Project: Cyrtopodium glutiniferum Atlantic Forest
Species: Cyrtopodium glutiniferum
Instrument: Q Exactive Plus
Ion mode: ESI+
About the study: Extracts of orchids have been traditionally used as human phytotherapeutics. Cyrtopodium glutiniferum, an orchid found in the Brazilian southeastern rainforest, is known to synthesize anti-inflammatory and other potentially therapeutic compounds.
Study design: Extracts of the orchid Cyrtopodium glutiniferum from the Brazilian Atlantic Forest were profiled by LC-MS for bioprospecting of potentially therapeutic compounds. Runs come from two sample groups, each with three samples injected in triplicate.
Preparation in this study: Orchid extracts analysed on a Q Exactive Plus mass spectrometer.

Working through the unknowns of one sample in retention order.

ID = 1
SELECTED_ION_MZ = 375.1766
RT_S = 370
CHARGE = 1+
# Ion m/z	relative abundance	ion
72.0816	7	C4H10N+
84.0451	25	C4H6NO+
96.0451	13	C5H6NO+
98.0607	9	C5H8NO+
109.0290	4	C6H5O2+
126.0555	36	C6H8NO2+
138.0553	100	C7H8NO2+
139.0589	8
144.0660	18	C6H10NO3+
144.1023	14	C7H14NO2+
168.0660	25	C8H10NO3+
186.0766	15	C8H12NO4+
190.1079	15	C8H16NO4+
375.1771	12	C16H27N2O8+ precursor
$$$$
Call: Ion formula probably C16H27N2O8+. Confidence 0.83.

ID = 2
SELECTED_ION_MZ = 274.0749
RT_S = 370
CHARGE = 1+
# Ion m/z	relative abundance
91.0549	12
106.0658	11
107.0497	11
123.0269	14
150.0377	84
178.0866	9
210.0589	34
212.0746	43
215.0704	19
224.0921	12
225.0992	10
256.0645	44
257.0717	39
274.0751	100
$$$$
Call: Mass differences fit H2O to 256.0645, CH2O2 + H2O to 210.0589. Formula candidates: C11H16NO5S+ 0.68. The first would be C11H15NO5S as [M+H]+. If C11H16NO5S+: fragment formulas: 256.0645 C11H14NO4S+, 224.0921 C11H14NO4+, 212.0746 C10H14NO2S+, 210.0589 C10H12NO2S+, 178.0866 C10H12NO2+, 150.0377 C8H8NS+, 123.0269 C7H7S+, 107.0497 C7H7O+, 106.0658 C7H8N+, 91.0549 C7H7+.

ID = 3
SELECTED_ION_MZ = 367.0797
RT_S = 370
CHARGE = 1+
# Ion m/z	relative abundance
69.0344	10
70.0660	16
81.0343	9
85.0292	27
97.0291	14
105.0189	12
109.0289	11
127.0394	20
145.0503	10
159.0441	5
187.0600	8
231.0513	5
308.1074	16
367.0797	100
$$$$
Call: Low-mass fragments fit 145.0503 C6H9O4+, 127.0394 C6H7O3+, 109.0289 C6H5O2+, 105.0189 C3H5O4+, 97.0291 C5H5O2+, 85.0292 C4H5O2+, 81.0343 C5H5O+.

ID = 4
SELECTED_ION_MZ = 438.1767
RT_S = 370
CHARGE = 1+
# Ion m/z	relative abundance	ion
84.0451	15	C4H6NO+
107.0498	31	C7H7O+
108.0815	100	C7H10N+
126.0555	29	C6H8NO2+
136.0762	22	C8H10NO+
138.0554	91	C7H8NO2+
144.1026	16	C7H14NO2+
152.0712	60	C8H10NO2+
168.0660	28	C8H10NO3+
276.0877	19	C14H14NO5+
314.1247	33	C14H20NO7+
332.1343	36
375.1773	48
438.1786	75	C21H28NO9+ precursor
$$$$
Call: Ion formula probably C21H28NO9+. A better scan would help confirm this. Confidence 0.81.

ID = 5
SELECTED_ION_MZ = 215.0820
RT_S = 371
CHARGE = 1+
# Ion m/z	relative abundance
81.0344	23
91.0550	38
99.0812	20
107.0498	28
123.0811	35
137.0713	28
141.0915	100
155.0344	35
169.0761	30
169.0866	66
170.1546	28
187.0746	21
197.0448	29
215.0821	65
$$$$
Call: Ion formula probably C12H11N2O2+. A better scan would help confirm this.

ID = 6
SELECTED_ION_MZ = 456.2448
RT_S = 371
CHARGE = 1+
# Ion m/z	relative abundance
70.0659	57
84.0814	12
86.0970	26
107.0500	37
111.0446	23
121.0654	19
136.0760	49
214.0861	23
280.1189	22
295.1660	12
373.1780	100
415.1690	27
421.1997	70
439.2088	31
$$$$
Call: Low-mass fragments fit 136.0760 C8H10NO+, 121.0654 C8H9O+, 111.0446 C6H7O2+, 107.0500 C7H7O+, 86.0970 C5H12N+, 84.0814 C5H10N+, 70.0659 C4H8N+. Commonly read as 136.0760 (tyrosine immonium), 86.0970 (leucine or isoleucine immonium), 70.0659 (proline immonium), though other structures fit.

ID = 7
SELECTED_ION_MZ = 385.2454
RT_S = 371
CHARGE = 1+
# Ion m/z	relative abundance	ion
70.0660	18	C4H8N+
84.0815	64	C5H10N+
97.0290	9	C5H5O2+
107.0497	17	C7H7O+
123.0444	12	C7H7O2+
129.1028	100	C6H13N2O+
137.0600	11	C8H9O2+
153.1024	14	C8H13N2O+
167.1185	9	C9H15N2O+
171.1135	28	C8H15N2O2+
254.1517	10	C12H20N3O3+
262.1293	9
368.1342	9
385.2463	58	C18H33N4O5+ precursor
$$$$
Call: Ion formula probably C18H33N4O5+. Confidence 0.51.

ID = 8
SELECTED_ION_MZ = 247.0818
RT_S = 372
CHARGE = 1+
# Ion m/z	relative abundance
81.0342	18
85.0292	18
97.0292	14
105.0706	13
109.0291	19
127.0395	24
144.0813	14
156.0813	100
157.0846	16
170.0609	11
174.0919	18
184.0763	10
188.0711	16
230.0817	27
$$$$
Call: Composition C10H15O7+; not identified further. A better scan would help confirm this. Much of the strong signal is not assigned to this ion.
